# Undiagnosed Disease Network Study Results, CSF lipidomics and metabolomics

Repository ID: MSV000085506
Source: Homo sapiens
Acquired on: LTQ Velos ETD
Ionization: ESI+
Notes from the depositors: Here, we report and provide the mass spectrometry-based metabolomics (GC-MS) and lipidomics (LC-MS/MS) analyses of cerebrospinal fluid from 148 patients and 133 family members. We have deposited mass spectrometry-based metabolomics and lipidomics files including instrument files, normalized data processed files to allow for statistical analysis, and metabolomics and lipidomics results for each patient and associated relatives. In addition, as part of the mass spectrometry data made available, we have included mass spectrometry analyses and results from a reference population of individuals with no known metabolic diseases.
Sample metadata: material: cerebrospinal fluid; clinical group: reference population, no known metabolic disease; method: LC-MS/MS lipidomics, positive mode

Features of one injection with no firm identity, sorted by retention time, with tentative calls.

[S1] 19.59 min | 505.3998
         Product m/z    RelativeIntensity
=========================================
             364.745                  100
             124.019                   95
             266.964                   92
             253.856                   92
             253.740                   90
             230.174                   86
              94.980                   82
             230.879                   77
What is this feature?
Best ion formula, uncertain: C30H53N2O4+. A better scan would help confirm this.

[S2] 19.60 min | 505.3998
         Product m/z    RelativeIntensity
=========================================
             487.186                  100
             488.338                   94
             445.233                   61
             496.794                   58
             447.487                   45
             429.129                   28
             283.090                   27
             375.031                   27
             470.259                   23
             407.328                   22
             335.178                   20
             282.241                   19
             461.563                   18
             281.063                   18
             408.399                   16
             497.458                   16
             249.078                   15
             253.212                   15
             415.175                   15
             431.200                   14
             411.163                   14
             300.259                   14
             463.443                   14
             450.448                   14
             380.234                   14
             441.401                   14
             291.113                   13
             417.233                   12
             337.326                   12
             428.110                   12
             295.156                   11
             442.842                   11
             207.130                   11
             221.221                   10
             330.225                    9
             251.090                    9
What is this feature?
Best ion formula, uncertain: C30H53N2O4+. A better scan would help confirm this.

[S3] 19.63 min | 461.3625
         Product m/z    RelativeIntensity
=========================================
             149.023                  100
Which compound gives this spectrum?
Best ion formula, uncertain: C29H49O4+. (p = 0.87).
Peak formulas, by exact mass: 149.023: C8H5O3+

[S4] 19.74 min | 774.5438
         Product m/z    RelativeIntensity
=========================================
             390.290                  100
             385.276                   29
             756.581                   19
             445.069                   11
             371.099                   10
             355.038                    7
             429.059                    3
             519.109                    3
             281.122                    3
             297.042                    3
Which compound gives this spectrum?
Best ion formula, uncertain: C45H77NO7P+. (p = 0.60).
Peak formulas, by exact mass: 385.276: C28H35N+•

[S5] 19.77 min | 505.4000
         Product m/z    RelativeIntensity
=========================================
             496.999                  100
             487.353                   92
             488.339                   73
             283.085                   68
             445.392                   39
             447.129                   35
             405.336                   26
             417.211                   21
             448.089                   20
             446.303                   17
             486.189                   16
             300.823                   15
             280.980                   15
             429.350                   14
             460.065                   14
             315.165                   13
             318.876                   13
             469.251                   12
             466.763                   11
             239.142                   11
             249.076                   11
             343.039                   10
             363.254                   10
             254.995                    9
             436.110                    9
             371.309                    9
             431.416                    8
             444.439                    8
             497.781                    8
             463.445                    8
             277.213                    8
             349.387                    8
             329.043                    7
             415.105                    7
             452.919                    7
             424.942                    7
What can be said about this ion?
Best ion formula, uncertain: C30H53N2O4+. A better scan would help confirm this. Some main peaks are unassigned, so the spectrum may be mixed.

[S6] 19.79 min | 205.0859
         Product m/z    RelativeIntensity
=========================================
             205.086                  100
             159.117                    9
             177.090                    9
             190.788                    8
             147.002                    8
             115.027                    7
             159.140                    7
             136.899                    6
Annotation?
Best ion formula, uncertain: C12H13O3+. A better scan would help confirm this.

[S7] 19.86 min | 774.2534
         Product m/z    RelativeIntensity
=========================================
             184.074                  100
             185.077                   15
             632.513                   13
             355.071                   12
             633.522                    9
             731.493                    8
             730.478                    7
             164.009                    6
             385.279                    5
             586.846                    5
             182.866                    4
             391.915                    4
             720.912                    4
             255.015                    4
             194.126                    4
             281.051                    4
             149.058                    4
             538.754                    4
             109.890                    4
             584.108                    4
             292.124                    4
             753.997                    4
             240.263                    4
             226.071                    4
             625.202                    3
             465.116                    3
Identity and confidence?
Likely siloxane background ion. A better scan would help confirm this. (p = 0.93)

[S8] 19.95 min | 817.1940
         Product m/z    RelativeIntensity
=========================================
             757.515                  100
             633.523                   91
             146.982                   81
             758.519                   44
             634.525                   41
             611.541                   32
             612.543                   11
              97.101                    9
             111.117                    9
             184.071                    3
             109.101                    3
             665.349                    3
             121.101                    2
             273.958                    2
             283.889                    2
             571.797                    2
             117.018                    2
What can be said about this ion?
Small ions: 111.117 C8H15+, 97.101 C7H13+. Formula: undetermined. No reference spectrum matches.

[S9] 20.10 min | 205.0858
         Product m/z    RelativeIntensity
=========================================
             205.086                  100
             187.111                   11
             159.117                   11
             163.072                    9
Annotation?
Best ion formula, uncertain: C12H13O3+. A better scan would help confirm this.

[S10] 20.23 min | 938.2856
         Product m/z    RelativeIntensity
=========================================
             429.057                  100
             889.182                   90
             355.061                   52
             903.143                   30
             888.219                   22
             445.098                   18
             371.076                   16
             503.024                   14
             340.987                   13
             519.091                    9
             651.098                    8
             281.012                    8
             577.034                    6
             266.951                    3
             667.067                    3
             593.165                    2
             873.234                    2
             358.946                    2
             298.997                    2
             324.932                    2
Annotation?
Likely siloxane background ion. A better scan would help confirm this. (p = 0.93)

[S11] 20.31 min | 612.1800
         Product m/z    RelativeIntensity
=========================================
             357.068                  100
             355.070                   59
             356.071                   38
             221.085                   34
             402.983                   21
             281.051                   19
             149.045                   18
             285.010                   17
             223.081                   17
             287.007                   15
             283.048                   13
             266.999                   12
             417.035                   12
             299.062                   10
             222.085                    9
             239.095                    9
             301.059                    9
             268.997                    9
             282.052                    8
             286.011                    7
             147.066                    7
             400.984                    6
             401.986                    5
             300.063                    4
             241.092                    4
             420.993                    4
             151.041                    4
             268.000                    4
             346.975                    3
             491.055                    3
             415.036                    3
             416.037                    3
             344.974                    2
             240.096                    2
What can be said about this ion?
Small ions: 149.045 C5H9O5+, 147.066 C6H11O4+. Formula: undetermined. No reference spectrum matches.

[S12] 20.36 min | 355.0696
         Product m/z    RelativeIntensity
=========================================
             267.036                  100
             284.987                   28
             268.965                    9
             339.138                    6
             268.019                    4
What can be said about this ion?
Likely siloxane background ion. A better scan would help confirm this. (p = 0.93)

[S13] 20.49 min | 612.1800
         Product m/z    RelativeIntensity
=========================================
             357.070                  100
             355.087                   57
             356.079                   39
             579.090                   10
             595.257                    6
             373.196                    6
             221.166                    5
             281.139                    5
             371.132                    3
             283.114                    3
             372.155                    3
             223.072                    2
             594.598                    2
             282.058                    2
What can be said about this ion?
Likely siloxane background ion. A better scan would help confirm this. (p = 0.82)

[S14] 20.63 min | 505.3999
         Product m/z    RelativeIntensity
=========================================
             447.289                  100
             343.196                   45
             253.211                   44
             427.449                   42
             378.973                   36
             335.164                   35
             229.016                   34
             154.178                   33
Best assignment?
Best ion formula, uncertain: C30H53N2O4+. A better scan would help confirm this.

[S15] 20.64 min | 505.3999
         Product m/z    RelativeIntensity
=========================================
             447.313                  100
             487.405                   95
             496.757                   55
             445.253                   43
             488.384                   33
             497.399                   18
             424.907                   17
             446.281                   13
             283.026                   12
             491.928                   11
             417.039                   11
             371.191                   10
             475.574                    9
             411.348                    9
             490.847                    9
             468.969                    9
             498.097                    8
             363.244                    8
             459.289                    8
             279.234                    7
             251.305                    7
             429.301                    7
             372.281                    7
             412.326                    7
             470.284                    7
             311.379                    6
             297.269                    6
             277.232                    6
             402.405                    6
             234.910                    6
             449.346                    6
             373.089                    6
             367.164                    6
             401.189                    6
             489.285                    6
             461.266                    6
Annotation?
Best ion formula, uncertain: C30H53N2O4+. A better scan would help confirm this. Some main peaks are unassigned, so the spectrum may be mixed.

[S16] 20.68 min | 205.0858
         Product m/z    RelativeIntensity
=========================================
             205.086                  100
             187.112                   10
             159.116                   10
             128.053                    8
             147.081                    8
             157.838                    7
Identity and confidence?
Best ion formula, uncertain: C12H13O3+. A better scan would help confirm this.
